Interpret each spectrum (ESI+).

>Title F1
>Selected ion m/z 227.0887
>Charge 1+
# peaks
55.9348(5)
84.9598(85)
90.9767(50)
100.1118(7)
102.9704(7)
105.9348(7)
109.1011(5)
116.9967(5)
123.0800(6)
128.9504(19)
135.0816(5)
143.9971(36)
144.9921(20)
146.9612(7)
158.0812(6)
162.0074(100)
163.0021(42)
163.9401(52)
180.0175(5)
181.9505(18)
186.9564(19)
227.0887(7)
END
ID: Fragments with one fitting formula: 158.0812 C7H12NO3+. RT = 3.1 min

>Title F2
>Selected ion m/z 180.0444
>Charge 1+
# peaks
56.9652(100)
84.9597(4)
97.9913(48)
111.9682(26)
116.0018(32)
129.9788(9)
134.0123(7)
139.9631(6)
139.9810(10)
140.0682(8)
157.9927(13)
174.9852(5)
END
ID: Likely calcium adduct ion: CaC6H10N3O+. RT = 3.2 min

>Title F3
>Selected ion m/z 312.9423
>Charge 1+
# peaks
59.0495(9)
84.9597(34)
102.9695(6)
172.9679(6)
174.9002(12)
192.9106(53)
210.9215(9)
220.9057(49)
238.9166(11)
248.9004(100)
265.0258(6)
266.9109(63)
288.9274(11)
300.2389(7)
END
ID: Reads as inorganic or metal-containing ion. RT = 3.1 min

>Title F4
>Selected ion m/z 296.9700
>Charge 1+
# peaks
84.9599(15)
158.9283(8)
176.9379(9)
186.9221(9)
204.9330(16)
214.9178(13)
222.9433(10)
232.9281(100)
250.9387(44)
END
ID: Reads as inorganic or metal-containing ion. RT = 3.3 min

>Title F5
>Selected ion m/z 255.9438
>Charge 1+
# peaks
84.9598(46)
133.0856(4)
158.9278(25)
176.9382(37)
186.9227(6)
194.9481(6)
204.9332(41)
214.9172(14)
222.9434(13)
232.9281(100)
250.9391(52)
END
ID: Reads as inorganic or metal-containing ion. RT = 3.2 min

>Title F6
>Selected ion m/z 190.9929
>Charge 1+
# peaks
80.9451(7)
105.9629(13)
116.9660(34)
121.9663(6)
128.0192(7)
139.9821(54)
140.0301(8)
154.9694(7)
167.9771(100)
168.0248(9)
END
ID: Reads as inorganic or metal-containing ion. RT = 3.1 min

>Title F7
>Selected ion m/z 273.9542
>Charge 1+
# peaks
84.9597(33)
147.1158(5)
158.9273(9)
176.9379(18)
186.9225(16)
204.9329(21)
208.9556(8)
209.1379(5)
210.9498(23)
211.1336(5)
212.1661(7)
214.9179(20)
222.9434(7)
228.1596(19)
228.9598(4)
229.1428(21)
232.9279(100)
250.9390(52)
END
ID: Reads as inorganic or metal-containing ion. RT = 3.4 min

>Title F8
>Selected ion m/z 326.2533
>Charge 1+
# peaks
57.0338(8) = C3H5O+
59.0496(100) = C3H7O+
117.0910(37) = C6H13O2+
175.1330(11) = C9H19O3+
309.2264(12) = C15H33O6+ (NH3 lost)
END
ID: [M+NH4]+ of C15H32O6, probably PPG (5), CC(O)COC(C)COC(C)COC(C)COC(C)CO. RT = 3.4 min.
Structure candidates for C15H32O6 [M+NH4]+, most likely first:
0.71 PPG (5), CC(O)COC(C)COC(C)COC(C)COC(C)CO
0.09 OCCCOCCCOCCCOCCCOCCCO
0.03 CC(O)COCC(C)OC(C)COCC(C)OC(C)CO
0.17 not listed

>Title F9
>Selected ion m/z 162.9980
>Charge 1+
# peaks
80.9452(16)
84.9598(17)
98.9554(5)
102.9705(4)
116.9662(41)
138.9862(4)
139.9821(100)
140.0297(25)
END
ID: Reads as inorganic or metal-containing ion. RT = 3.4 min

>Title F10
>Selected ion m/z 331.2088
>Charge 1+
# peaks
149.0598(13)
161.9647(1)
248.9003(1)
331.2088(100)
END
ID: Composition C15H32NaO6+; not identified further. This ion alone may not settle the call. RT = 3.3 min

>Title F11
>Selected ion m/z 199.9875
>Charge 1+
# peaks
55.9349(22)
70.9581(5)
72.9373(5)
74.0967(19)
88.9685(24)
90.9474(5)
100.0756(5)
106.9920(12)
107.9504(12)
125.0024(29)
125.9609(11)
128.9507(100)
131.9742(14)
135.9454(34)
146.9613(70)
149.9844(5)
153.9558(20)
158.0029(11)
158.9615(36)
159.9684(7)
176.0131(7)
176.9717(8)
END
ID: Reads as inorganic or metal-containing ion. RT = 3.4 min

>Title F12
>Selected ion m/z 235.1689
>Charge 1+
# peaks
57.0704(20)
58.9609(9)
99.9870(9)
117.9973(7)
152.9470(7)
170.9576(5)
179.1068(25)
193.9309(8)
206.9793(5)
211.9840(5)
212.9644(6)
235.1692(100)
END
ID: Ion C15H23O2+, likely [M+H]+ of C15H22O2; structure open. RT = 3.3 min

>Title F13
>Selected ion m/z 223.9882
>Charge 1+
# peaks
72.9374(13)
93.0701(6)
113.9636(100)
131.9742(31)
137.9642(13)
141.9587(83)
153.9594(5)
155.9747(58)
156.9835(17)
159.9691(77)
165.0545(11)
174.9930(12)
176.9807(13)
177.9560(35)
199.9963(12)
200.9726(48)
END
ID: Reads as inorganic or metal-containing ion. RT = 3.3 min

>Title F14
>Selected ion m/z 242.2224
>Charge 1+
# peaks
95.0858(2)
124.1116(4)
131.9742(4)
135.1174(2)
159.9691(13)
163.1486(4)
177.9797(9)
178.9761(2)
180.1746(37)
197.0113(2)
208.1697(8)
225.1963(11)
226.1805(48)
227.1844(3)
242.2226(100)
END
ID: Losses from the precursor: NH3 to 225.1963. Fragments with one fitting formula: 124.1116 C8H14N+. RT = 3.2 min

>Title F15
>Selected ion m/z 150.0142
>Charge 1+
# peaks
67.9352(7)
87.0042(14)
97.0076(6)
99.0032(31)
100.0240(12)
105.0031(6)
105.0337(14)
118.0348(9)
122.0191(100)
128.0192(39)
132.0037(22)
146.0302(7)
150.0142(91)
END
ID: Losses from the precursor: H2O to 132.0037, CO to 122.0191. RT = 3.3 min

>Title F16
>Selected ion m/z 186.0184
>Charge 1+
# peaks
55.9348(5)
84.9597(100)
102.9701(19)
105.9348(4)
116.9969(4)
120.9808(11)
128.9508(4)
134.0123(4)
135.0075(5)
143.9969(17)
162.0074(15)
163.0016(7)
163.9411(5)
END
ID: Likely calcium adduct ion: CaC4H8N3O3+. RT = 3.2 min

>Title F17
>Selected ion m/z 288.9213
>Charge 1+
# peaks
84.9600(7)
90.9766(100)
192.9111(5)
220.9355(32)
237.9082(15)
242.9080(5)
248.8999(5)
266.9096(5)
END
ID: Reads as inorganic or metal-containing ion. RT = 3.3 min

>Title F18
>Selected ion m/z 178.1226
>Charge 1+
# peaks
58.0656(18) = C3H8N+
88.0216(3)
91.0541(11) = C7H7+ (C4H9NO lost)
119.0492(44) = C8H7O+ (C3H9N lost)
131.9742(3)
146.9613(3)
155.9749(7)
178.1227(100) = C11H16NO+ (precursor)
END
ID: Composition C11H16NO+; not identified further. This scan alone may not settle the call. RT = 3.3 min.
Structure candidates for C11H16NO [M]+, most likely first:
0.25 (2-formylphenyl)methyl-trimethylazanium, C[N+](C)(C)Cc1ccccc1C=O
0.15 trimethyl(phenacyl)azanium, C[N+](C)(C)CC(=O)c1ccccc1
0.09 (3-formylphenyl)methyl-trimethylazanium, C[N+](C)(C)Cc1cccc(C=O)c1
0.06 (4-formylphenyl)methyl-trimethylazanium, C[N+](C)(C)Cc1ccc(C=O)cc1
0.45 not listed

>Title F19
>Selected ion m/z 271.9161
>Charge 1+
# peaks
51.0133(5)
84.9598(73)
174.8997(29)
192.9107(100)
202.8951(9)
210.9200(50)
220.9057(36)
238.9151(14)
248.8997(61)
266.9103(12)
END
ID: Reads as inorganic or metal-containing ion. RT = 3.2 min

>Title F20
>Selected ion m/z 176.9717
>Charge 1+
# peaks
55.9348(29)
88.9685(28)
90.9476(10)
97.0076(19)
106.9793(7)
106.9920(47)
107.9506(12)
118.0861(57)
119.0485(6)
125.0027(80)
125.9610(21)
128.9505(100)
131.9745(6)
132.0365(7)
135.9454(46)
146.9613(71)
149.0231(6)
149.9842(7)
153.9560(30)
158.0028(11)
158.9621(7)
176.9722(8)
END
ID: Reads as inorganic or metal-containing ion. RT = 3.4 min

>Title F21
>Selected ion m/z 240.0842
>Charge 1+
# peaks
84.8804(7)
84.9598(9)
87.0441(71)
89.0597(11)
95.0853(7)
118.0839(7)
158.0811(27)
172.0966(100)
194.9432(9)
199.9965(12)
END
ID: Ranked ion formulas (unconfirmed): C9H15NNaO5+ 0.17. Fragments with one fitting formula: 158.0811 C7H12NO3+, 89.0597 C4H9O2+, 87.0441 C4H7O2+. RT = 3.4 min

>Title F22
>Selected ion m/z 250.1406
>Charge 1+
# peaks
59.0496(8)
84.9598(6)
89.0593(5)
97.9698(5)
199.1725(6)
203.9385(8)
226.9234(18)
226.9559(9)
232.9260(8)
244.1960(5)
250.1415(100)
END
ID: Composition C12H21NNaO3+; not identified further. This ion alone may not settle the call. RT = 3.4 min

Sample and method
Species named by the depositors: Homo sapiens
MS platform: Q Exactive
Preparation in this study: Thermo Q Exactive, C18 reversed-phase UHPLC, positive polarity data-dependent LC-MS/MS.
Run details: material: baby formula; product: Abbott Pro Sensitive; method: C18 RP-UHPLC, positive mode, Q Exactive
Study: FOOD Project - Baby Formula
Tags: metabolomics, gnps, food, baby formula
